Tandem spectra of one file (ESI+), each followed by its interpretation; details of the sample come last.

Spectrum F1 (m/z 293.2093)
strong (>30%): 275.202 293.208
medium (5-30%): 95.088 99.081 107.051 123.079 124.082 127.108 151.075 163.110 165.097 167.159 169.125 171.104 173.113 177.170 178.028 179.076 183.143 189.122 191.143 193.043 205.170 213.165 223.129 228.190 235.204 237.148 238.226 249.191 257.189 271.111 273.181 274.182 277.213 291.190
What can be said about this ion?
Neutral losses: 2 H2O to 257.189, C4H8 to 237.148. tR 350 s.

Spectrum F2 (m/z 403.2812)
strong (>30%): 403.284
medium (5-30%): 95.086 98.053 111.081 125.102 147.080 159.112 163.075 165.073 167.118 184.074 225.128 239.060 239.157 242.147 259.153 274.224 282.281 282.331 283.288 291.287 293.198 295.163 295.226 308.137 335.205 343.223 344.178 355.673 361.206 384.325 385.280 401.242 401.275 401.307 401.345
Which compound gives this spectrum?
Fragments with one fitting formula: 111.081 C7H11O+, 95.086 C7H11+. tR 345 s.

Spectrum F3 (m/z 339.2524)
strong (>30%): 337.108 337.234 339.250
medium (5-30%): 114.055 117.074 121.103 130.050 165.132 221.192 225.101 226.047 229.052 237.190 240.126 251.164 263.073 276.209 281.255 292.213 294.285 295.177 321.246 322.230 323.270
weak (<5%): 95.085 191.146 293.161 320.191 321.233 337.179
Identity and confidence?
Best ion formula, uncertain: C18H36NaO4+. Another ion of the same compound would help confirm this. tR 337 s.

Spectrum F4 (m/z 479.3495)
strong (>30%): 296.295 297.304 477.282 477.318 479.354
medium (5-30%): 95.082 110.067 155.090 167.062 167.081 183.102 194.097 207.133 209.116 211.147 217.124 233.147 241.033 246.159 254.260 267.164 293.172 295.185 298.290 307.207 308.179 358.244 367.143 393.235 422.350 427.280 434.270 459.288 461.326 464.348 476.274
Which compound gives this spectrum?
Best ion formula, uncertain: C24H51N2O5S+. tR 347 s.

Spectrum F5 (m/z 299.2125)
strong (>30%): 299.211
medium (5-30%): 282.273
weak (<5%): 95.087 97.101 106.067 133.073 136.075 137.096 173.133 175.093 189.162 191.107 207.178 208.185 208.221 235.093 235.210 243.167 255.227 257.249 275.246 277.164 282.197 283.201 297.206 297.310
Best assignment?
Fragments with one fitting formula: 173.133 C13H17+, 97.101 C7H13+. tR 345 s.

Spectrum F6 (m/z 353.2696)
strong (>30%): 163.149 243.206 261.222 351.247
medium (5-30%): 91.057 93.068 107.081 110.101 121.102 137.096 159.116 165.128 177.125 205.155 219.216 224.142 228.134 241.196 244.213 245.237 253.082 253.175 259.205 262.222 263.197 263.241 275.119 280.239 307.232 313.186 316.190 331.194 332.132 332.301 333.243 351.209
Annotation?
Composition C21H37O4+; not identified further. A better scan would help confirm this. Some main peaks are unassigned, so the spectrum may be mixed. tR 336 s.

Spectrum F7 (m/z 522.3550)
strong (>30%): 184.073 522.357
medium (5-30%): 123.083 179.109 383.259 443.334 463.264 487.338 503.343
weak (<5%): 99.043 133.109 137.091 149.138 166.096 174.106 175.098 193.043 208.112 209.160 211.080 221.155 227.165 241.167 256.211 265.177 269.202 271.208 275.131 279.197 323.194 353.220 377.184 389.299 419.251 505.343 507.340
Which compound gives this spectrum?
Best ion formula, uncertain: C26H53NO7P+. tR 357 s.
Assigned peaks: 522.357: precursor; 227.165: C13H23O3+; 221.155: C14H21O2+; 184.073: C5H15NO4P+; 99.043: C5H7O2+

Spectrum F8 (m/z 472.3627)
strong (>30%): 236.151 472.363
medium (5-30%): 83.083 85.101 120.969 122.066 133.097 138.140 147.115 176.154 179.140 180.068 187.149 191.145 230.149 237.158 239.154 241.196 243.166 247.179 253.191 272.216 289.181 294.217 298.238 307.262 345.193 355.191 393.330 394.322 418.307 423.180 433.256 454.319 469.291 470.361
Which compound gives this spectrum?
Best ion formula, uncertain: C26H50NO6+. A better scan would help confirm this. tR 346 s.

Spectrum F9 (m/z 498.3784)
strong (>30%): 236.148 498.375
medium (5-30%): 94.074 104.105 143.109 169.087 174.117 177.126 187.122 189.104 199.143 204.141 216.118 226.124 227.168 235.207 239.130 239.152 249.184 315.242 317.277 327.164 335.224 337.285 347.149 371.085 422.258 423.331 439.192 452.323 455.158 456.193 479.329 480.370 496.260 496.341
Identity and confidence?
Best ion formula, uncertain: C28H52NO6+. tR 357 s.

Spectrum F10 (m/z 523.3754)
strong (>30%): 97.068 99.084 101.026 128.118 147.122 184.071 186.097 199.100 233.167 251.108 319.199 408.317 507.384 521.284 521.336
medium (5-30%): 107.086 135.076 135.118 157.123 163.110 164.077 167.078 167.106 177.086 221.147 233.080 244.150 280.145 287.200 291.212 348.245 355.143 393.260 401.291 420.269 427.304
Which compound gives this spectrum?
Fragments with one fitting formula: 157.123 C9H17O2+, 135.118 C10H15+, 107.086 C8H11+. tR 346 s.

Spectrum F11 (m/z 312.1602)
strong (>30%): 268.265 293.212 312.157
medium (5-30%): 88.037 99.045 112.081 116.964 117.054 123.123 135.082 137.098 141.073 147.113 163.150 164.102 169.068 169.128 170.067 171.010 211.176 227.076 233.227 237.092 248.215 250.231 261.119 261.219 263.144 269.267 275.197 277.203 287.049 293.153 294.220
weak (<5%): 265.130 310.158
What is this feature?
Best ion formula, uncertain: C19H22NO3+. A better scan would help confirm this. Some main peaks are unassigned, so the spectrum may be mixed. tR 331 s.

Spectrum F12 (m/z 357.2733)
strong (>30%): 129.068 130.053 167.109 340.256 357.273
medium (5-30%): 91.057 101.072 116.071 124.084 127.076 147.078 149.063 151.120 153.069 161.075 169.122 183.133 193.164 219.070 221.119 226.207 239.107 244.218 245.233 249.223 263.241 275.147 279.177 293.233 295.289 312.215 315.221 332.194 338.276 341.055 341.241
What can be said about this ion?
[M+H]+ of C19H36N2O4; a weak lead is Gln-C14:0, CCCCCCCCCCCCCC(=O)NC(CCC(N)=O)C(=O)O or something close to it. tR 338 s.

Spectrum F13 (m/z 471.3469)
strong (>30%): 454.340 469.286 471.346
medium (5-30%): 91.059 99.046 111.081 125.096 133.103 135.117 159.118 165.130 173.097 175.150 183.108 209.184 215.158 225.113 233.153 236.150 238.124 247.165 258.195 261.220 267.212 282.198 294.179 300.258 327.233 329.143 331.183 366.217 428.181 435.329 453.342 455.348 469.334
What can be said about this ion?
Composition C30H47O4+; not identified further. tR 336 s.

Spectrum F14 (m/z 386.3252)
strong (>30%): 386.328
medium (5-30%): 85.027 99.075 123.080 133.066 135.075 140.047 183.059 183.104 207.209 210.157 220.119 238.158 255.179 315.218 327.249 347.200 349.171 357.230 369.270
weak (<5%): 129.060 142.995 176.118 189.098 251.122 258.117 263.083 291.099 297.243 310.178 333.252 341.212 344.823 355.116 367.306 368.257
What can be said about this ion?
Best ion formula, uncertain: C22H44NO4+. A better scan would help confirm this. tR 355 s.

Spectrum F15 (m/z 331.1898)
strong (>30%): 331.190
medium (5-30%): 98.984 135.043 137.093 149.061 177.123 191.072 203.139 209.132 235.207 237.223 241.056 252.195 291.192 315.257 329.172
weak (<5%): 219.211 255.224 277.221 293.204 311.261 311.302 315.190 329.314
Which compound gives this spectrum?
Composition C18H28NaO4+; not identified further. Another ion of the same compound would help confirm this. tR 350 s.

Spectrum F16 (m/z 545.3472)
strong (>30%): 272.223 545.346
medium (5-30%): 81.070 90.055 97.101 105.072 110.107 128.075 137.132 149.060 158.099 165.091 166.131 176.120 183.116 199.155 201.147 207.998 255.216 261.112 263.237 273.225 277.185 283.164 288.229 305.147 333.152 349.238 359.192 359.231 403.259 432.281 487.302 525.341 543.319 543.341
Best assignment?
Fragments with one fitting formula: 137.132 C10H17+, 97.101 C7H13+, 90.055 C3H8NO2+, 81.070 C6H9+. tR 347 s.

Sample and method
Source: Homo sapiens
MS platform: maXis
Preparation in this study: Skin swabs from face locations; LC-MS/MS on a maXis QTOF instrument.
Material: facial skin swab
Treatment: Colgate facial cleanser
Time: day 1, 0 hours after first use
Study: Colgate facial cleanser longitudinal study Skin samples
